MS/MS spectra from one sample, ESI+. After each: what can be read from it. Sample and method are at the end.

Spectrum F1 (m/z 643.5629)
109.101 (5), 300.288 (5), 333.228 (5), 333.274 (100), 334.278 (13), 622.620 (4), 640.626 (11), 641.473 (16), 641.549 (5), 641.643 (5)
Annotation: Tentative composition C42H75O4+. Some main peaks are unassigned, so the spectrum may be mixed. Elutes at 739 s.

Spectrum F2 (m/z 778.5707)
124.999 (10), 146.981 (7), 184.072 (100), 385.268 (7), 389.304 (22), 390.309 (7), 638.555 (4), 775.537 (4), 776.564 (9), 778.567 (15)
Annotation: Tentative composition C45H81NO7P+. Elutes at 716 s.
Peak formulas, by exact mass: 124.999 C2H6O4P+ | 184.072 C5H15NO4P+ | 385.268 C18H42O6P+ | 389.304 C25H41O3+ | 638.555 C39H77NO3P+ loss of C6H4O4

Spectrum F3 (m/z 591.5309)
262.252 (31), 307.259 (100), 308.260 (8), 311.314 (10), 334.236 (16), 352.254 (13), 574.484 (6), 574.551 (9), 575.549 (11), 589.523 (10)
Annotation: Tentatively ethyl hexadecanoate, CCCCCCCCCCCCCCCC(=O)OCC or a related isomer (C18H36O2, [2M+Na]+). This ion alone may not settle the call. Elutes at 731 s.

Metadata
Sample origin: Mus musculus
Acquired on: maXis
Preparation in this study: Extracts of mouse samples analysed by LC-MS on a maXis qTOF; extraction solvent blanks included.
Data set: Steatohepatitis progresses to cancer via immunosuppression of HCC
